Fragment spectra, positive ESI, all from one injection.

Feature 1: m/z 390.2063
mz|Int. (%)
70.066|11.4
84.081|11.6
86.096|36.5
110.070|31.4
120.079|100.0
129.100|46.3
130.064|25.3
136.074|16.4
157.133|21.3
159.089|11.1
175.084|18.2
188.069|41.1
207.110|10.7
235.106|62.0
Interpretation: By mass alone: 110.070 C5H8N3+, 86.096 C5H12N+, 84.081 C5H10N+, 70.066 C4H8N+. No confident formula. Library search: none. RT 3.8 min.

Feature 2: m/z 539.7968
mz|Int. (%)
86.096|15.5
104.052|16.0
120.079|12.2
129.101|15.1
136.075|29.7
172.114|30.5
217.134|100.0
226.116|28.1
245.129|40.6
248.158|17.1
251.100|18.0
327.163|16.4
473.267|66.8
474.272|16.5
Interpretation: By mass alone: 86.096 C5H12N+. No confident formula. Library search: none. RT 3.7 min.

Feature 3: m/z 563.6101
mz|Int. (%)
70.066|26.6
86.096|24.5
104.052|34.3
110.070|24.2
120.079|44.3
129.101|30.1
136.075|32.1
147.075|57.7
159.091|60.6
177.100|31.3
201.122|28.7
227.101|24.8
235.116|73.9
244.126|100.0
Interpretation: By mass alone: 159.091 C10H11N2+, 110.070 C5H8N3+, 86.096 C5H12N+, 70.066 C4H8N+. No confident formula. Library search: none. RT 3.8 min.

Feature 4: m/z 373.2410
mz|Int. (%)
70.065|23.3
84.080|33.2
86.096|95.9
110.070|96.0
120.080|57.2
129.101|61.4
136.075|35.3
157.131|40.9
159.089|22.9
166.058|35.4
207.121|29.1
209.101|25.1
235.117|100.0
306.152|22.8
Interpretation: By mass alone: 86.096 C5H12N+, 84.080 C5H10N+, 70.065 C4H8N+. No confident formula. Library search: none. RT 3.7 min.

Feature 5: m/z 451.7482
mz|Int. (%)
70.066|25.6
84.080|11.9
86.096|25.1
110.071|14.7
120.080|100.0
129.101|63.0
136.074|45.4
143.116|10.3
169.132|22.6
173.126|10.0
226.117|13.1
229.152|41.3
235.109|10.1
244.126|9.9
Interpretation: By mass alone: 110.071 C5H8N3+, 86.096 C5H12N+, 84.080 C5H10N+, 70.066 C4H8N+. No confident formula. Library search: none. RT 3.7 min.

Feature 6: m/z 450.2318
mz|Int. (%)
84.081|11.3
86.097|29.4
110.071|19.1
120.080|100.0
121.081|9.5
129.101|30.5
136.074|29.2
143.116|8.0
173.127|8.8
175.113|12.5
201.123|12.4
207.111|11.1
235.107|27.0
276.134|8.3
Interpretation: By mass alone: 86.097 C5H12N+, 84.081 C5H10N+. No confident formula. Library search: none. RT 3.5 min.

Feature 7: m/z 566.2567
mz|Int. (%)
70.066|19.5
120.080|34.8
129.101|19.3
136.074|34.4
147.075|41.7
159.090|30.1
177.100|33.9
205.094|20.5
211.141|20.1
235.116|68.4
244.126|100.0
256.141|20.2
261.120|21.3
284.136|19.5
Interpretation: By mass alone: 147.075 C5H11N2O3+, 70.066 C4H8N+. No confident formula. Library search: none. RT 3.8 min.

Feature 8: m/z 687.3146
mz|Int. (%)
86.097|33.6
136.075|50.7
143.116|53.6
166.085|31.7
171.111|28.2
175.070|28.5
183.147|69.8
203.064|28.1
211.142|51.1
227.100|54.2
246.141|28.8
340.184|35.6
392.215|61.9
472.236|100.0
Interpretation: By mass alone: 86.097 C5H12N+. No confident formula. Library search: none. RT 3.7 min.

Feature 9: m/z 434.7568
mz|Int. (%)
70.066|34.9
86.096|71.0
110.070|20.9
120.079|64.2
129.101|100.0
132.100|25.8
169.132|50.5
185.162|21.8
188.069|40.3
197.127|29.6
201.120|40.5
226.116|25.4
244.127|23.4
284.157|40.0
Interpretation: By mass alone: 86.096 C5H12N+, 70.066 C4H8N+. No confident formula. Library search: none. RT 3.8 min.

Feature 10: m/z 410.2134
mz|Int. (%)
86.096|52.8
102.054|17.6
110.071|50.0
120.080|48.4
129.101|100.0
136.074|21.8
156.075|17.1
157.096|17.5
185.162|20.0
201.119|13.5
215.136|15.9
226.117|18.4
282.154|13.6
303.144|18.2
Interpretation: By mass alone: 102.054 C4H8NO2+, 86.096 C5H12N+. No confident formula. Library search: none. RT 3.4 min.

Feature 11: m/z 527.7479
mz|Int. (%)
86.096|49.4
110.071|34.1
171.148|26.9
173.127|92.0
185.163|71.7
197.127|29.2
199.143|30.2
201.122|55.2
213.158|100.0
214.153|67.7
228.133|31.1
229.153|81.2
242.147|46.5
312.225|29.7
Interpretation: By mass alone: 86.096 C5H12N+. No confident formula. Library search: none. RT 3.6 min.

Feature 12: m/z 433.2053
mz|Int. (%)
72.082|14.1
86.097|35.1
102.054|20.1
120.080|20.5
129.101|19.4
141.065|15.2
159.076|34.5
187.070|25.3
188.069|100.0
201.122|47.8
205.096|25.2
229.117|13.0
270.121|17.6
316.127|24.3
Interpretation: Tentatively CCC(C)C(N)C(=O)NC(CC(=O)O)C(=O)NC(Cc1c[nH]c2ccccc12)C(=O)O or a related isomer (C21H28N4O6, [M+H]+). RT 3.5 min.
Peak formulas, by exact mass: 72.082 C4H10N+ | 86.097 C5H12N+ | 102.054 C4H8NO2+ | 141.065 C6H9N2O2+ | 159.076 C6H11N2O3+ | 187.070 C7H11N2O4+ | 188.069 C11H10NO2+ | 201.122 C9H17N2O3+ | 205.096 C11H13N2O2+ | 229.117 C10H17N2O4+ | 270.121 C12H18N2O5+• | 316.127 C16H18N3O4+

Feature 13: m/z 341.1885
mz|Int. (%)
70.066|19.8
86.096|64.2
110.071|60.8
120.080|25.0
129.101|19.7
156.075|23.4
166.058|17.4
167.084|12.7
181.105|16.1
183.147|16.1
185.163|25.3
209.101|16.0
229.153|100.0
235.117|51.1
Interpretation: By mass alone: 110.071 C5H8N3+, 86.096 C5H12N+, 70.066 C4H8N+. No confident formula. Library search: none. RT 3.6 min.

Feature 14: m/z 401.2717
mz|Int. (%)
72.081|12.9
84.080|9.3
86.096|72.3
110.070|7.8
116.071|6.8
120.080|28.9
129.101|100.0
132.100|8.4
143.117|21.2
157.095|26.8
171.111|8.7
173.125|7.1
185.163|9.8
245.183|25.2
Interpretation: C19H37N4O5+; most likely C19H36N4O5 as [M+H]+. No structure assigned. RT 3.8 min.
Peak formulas, by exact mass: 72.081 C4H10N+ | 84.080 C5H10N+ | 86.096 C5H12N+ | 110.070 C5H8N3+ | 116.071 C5H10NO2+ | 143.117 C7H15N2O+ | 185.163 C10H21N2O+

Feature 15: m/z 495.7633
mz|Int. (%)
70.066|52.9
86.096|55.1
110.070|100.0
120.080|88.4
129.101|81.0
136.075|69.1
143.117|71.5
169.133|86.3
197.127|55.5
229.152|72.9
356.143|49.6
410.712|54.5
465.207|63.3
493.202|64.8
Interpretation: By mass alone: 86.096 C5H12N+. No confident formula. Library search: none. RT 3.5 min.

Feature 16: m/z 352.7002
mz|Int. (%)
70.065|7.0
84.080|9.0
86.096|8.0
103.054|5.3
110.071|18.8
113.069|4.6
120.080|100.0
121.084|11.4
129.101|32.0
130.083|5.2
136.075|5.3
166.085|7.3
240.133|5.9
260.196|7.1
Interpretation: By mass alone: 103.054 C8H7+, 86.096 C5H12N+, 84.080 C5H10N+, 70.065 C4H8N+. No confident formula. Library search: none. RT 3.4 min.

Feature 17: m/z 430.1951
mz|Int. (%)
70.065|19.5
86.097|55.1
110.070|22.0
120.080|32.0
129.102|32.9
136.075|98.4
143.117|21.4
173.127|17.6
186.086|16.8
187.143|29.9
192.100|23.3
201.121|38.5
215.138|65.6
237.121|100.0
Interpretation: By mass alone: 110.070 C5H8N3+, 86.097 C5H12N+, 70.065 C4H8N+. No confident formula. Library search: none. RT 3.5 min.

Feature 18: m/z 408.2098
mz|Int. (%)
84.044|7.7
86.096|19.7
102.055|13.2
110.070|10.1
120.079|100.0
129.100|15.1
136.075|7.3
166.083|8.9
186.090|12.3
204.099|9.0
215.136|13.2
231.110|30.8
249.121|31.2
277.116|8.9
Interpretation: C20H30N3O6+; most likely C20H29N3O6 as [M+H]+. No structure assigned. RT 3.8 min.

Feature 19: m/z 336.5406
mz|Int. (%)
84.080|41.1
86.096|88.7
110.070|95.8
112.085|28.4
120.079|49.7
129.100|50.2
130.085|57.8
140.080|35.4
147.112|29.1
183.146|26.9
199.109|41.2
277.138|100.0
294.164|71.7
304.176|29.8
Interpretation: By mass alone: 86.096 C5H12N+, 84.080 C5H10N+. No confident formula. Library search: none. RT 3.8 min.

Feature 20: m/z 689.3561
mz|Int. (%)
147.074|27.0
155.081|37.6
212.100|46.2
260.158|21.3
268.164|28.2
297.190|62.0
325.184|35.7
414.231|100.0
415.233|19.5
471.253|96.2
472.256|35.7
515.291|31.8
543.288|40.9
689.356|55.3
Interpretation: No confident formula. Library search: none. RT 3.6 min.

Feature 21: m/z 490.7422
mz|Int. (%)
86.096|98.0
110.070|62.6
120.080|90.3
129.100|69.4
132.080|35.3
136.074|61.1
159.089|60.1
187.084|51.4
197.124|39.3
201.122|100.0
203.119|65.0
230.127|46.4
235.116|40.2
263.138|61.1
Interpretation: By mass alone: 132.080 C9H10N+, 86.096 C5H12N+. No confident formula. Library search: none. RT 3.8 min.

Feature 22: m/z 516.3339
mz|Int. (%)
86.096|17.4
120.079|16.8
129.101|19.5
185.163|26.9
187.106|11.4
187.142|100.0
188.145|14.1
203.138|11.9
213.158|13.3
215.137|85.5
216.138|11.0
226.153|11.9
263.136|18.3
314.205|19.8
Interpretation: By mass alone: 86.096 C5H12N+. No confident formula. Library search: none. RT 3.7 min.

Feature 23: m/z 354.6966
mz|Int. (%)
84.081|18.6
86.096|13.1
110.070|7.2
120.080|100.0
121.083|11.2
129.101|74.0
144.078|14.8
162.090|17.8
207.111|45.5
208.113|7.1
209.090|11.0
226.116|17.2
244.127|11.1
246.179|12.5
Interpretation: By mass alone: 110.070 C5H8N3+, 86.096 C5H12N+, 84.081 C5H10N+. No confident formula. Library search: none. RT 3.6 min.

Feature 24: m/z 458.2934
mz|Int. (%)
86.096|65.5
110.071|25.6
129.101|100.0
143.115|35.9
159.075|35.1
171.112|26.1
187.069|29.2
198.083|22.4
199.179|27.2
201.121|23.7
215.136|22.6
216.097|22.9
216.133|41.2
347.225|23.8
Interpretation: By mass alone: 159.075 C6H11N2O3+, 86.096 C5H12N+. No confident formula. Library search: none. RT 3.6 min.

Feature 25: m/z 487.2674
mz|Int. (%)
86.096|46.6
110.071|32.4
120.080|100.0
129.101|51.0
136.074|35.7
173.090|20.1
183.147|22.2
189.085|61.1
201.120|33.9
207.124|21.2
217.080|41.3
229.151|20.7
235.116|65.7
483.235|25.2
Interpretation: By mass alone: 86.096 C5H12N+. No confident formula. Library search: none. RT 3.7 min.

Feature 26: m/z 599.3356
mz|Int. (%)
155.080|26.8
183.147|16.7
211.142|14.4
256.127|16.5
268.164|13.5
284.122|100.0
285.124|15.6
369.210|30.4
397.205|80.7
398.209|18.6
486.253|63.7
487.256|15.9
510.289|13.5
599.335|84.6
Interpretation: C27H47N6O9+; most likely C27H46N6O9 as [M+H]+. No structure assigned. RT 3.6 min.
Peak formulas, by exact mass: 155.080 C5H9N5O+• | 256.127 C11H18N3O4+ | 486.253 C21H36N5O8+ | 510.289 C24H40N5O7+ | 599.335 precursor

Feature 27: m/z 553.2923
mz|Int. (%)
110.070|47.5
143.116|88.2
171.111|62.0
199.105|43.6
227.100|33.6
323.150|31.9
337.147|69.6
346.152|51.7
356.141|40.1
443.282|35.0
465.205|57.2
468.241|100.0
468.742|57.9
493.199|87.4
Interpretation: No confident formula. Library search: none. RT 3.7 min.

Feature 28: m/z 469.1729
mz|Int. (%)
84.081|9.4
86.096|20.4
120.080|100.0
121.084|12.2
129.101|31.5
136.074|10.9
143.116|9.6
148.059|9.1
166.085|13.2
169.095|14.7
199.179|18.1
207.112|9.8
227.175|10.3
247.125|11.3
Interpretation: By mass alone: 86.096 C5H12N+, 84.081 C5H10N+. No confident formula. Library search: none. RT 3.5 min.

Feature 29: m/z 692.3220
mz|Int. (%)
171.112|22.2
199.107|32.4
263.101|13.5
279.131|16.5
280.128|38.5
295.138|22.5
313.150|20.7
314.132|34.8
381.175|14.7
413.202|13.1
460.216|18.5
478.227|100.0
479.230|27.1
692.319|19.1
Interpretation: No confident formula. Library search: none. RT 3.5 min.

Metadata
Source given for the study: food metagenome
Mass spectrometer: maXis
Extract: ethanol
Method: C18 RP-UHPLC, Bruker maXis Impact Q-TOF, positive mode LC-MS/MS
Material: food and beverage
Title: Global Foodomics dataset 3500
